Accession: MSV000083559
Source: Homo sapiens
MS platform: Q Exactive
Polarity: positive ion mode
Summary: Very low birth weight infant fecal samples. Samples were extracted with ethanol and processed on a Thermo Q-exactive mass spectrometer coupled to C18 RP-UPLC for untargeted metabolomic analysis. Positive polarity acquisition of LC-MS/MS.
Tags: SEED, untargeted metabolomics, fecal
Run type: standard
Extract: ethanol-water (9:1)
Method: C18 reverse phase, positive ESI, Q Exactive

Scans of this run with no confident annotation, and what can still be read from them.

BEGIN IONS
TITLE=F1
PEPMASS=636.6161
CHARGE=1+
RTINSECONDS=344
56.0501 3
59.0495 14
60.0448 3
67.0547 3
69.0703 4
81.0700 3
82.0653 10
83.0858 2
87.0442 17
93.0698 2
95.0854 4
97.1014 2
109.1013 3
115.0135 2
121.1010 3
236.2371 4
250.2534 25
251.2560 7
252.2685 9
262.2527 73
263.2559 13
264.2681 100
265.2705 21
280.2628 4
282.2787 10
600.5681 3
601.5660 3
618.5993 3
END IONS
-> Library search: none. No formula scored well. Small ions: 87.0442 C4H7O2+, 82.0653 C5H8N+, 59.0495 C3H7O+.

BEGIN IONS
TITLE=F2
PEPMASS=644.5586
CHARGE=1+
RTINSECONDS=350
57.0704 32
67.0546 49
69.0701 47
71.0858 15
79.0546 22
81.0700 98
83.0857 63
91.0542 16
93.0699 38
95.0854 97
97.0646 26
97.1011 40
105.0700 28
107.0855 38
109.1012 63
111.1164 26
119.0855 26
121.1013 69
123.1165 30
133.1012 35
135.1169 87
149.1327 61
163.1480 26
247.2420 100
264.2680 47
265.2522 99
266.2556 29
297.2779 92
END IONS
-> Tentative composition C41H74NO4+.
Fragment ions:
- 57.0704: C4H9+
- 67.0546: C5H7+
- 69.0701: C5H9+
- 71.0858: C5H11+
- 79.0546: C6H7+
- 81.0700: C6H9+
- 83.0857: C6H11+
- 91.0542: C7H7+
- 93.0699: C7H9+
- 95.0854: C7H11+
- 97.0646: C6H9O+
- 97.1011: C7H13+
- 105.0700: C8H9+
- 107.0855: C8H11+
- 109.1012: C8H13+
- 111.1164: C8H15+
- 119.0855: C9H11+
- 121.1013: C9H13+
- 123.1165: C9H15+
- 133.1012: C10H13+
- 135.1169: C10H15+
- 149.1327: C11H17+
- 163.1480: C12H19+
- 247.2420: C18H31+
- 264.2680: C18H34N+
- 265.2522: C18H33O+
- 297.2779: C19H37O2+

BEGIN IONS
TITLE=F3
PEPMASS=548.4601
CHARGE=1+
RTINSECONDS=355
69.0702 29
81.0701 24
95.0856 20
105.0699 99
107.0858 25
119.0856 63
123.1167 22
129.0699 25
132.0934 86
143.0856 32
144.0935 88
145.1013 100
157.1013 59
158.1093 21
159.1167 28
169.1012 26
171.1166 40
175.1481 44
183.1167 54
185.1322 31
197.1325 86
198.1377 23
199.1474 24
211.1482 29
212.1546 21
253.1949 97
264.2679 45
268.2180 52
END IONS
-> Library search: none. No formula scored well. Small ions: 171.1166 C13H15+, 169.1012 C13H13+, 159.1167 C12H15+, 157.1013 C12H13+, 145.1013 C11H13+, 143.0856 C11H11+, 129.0699 C10H9+, 123.1167 C9H15+, 119.0856 C9H11+, 107.0858 C8H11+, 105.0699 C8H9+, 95.0856 C7H11+, 81.0701 C6H9+, 69.0702 C5H9+.
